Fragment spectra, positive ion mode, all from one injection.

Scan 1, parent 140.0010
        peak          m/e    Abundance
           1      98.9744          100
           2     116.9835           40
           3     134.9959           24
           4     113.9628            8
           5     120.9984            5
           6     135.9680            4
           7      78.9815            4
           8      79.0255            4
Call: Likely inorganic or metal-containing ion. Confidence 0.80. RT 876 s.

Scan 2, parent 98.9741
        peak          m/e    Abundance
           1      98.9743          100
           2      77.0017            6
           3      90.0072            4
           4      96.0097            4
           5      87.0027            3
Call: Tentative composition H3O4S+. May be an in-source fragment. RT 878 s.

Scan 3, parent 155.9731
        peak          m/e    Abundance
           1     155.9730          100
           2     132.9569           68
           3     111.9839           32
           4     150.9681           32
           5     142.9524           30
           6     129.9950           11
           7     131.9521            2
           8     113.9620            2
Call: Likely inorganic or metal-containing ion. Confidence 0.80. RT 869 s.

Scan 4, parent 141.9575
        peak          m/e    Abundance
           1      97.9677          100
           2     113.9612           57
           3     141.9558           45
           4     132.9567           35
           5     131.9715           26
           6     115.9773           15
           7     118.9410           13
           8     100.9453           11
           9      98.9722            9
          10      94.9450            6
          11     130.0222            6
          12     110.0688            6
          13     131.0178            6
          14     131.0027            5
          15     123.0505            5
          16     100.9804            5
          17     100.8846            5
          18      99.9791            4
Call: Likely inorganic or metal-containing ion. Confidence 0.80. RT 865 s.

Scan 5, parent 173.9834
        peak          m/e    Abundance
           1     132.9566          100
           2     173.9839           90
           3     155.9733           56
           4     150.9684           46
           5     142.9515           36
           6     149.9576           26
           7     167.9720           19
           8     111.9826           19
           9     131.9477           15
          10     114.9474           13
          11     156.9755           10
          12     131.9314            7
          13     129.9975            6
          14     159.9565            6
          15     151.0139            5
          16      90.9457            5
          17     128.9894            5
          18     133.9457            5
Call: Likely inorganic or metal-containing ion. Confidence 0.80. RT 867 s.

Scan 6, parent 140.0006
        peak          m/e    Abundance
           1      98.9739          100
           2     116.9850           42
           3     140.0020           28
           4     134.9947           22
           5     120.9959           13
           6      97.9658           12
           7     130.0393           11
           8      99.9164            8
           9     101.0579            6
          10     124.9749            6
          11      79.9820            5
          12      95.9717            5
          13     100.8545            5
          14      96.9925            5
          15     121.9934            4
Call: Likely inorganic or metal-containing ion. Confidence 0.80. RT 877 s.

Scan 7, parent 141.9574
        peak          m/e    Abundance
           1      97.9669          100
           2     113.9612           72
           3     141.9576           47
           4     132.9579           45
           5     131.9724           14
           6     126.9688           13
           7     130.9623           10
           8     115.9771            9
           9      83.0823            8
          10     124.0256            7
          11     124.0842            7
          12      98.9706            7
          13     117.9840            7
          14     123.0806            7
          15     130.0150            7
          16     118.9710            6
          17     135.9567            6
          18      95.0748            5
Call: Likely inorganic or metal-containing ion. Confidence 0.80. RT 864 s.

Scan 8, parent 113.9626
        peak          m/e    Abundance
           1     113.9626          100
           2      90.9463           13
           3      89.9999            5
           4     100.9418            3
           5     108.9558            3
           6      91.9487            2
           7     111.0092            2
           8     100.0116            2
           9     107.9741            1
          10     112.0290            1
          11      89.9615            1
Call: Likely inorganic or metal-containing ion. This scan alone may not settle the call. Confidence 0.78. RT 851 s.

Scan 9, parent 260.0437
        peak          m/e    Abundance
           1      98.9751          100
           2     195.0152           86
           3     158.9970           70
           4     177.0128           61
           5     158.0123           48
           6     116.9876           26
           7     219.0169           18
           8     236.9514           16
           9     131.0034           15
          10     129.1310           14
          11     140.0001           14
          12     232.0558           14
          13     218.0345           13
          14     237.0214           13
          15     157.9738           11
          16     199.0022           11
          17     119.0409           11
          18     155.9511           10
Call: Likely calcium adduct ion: CaC8H14NO6+. This scan alone may not settle the call. Confidence 0.93. RT 874 s.

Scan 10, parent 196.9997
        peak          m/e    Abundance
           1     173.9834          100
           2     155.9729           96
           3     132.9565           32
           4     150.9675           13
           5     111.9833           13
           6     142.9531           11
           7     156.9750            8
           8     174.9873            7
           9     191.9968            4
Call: Likely inorganic or metal-containing ion. Confidence 0.80. RT 870 s.

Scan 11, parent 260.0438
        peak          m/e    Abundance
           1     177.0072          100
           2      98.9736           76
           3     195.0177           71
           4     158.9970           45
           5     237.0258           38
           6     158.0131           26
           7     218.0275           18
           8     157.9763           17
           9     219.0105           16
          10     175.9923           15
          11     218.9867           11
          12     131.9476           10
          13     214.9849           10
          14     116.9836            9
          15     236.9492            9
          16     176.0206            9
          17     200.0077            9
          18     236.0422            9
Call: Likely calcium adduct ion: CaC8H14NO6+. Confidence 0.95. RT 879 s.

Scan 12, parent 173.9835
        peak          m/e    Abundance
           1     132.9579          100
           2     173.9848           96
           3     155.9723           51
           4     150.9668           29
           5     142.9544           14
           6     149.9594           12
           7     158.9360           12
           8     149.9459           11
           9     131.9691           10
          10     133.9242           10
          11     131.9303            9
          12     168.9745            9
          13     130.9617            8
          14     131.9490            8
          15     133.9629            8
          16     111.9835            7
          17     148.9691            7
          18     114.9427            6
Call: Likely inorganic or metal-containing ion. Confidence 0.80. RT 870 s.

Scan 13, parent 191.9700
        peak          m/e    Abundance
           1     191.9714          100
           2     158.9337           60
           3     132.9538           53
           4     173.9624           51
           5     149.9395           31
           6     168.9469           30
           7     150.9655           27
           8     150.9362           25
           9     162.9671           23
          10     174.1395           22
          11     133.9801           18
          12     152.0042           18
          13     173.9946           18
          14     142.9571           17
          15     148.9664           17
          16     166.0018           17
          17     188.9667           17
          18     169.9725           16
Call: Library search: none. No formula scored well. RT 853 s.

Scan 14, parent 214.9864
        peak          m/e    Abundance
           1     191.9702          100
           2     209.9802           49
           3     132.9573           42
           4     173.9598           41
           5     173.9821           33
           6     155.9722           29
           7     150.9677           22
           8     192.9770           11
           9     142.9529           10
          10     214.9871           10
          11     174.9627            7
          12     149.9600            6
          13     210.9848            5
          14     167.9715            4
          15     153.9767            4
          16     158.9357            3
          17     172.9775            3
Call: Likely inorganic or metal-containing ion. Confidence 0.80. RT 880 s.

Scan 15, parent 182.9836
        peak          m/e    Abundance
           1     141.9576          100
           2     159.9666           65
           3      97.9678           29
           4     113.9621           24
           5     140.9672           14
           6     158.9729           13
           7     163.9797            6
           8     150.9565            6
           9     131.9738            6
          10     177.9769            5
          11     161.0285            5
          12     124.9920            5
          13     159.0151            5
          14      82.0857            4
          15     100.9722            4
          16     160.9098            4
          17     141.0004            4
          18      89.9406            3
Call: Likely inorganic or metal-containing ion. Confidence 0.80. RT 880 s.

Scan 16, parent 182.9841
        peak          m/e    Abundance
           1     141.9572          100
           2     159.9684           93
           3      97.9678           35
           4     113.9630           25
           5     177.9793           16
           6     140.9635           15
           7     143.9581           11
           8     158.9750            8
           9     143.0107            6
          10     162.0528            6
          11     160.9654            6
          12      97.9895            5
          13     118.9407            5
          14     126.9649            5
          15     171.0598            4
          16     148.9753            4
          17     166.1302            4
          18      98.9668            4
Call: Likely inorganic or metal-containing ion. Confidence 0.80. RT 879 s.

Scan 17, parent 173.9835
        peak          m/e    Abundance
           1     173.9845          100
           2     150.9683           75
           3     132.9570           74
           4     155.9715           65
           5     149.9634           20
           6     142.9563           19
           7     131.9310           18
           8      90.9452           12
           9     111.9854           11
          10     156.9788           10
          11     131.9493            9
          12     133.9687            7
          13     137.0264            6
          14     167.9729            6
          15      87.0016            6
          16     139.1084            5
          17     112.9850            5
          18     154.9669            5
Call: Likely inorganic or metal-containing ion. Confidence 0.80. RT 868 s.

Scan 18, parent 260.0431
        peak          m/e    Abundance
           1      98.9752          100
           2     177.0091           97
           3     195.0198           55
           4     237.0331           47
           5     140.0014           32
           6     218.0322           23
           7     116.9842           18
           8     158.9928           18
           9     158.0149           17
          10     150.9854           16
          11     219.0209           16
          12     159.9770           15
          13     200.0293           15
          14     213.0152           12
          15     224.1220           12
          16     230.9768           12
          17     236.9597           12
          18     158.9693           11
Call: Likely calcium adduct ion: CaC8H14NO6+. This scan alone may not settle the call. Confidence 0.93. RT 877 s.

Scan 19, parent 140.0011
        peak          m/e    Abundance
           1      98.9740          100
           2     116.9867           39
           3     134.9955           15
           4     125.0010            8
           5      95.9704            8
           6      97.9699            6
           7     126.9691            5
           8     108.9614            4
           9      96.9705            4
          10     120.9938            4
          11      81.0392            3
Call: Likely inorganic or metal-containing ion. Confidence 0.80. RT 878 s.

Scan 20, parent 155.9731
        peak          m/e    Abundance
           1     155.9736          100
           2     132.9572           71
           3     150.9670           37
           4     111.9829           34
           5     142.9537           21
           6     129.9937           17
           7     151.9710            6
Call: Likely inorganic or metal-containing ion. Confidence 0.80. RT 868 s.

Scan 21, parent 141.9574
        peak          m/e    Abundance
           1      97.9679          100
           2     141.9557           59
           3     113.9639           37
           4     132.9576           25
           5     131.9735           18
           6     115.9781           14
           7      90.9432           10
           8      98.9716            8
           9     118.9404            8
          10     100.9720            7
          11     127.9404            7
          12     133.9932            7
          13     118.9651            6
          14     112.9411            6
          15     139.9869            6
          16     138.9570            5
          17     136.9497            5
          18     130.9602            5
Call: Likely inorganic or metal-containing ion. Confidence 0.80. RT 862 s.

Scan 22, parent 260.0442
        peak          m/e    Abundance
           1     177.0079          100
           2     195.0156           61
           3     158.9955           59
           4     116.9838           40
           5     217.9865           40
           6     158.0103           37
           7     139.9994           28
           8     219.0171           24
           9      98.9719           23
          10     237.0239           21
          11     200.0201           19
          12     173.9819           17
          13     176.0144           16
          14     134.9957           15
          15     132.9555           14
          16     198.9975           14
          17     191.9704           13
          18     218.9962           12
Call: Likely calcium adduct ion: CaC8H14NO6+. This scan alone may not settle the call. Confidence 0.92. RT 864 s.

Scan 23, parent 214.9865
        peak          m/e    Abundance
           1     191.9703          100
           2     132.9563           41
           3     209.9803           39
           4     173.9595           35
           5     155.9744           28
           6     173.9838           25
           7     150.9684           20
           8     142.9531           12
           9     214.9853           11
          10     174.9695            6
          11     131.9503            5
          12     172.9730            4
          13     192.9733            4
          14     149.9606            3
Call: Likely inorganic or metal-containing ion. Confidence 0.80. RT 879 s.

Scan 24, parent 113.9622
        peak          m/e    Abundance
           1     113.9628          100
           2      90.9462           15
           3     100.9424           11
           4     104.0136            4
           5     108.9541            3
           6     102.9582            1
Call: Likely inorganic or metal-containing ion. Confidence 0.80. RT 852 s.

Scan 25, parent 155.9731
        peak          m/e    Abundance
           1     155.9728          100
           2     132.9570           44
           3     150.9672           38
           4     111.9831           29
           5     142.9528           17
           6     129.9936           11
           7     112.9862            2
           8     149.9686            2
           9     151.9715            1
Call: Likely inorganic or metal-containing ion. Confidence 0.80. RT 867 s.

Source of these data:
Organism: Mus musculus
Acquired on: maXis
Health: autism spectrum disorder model
Project: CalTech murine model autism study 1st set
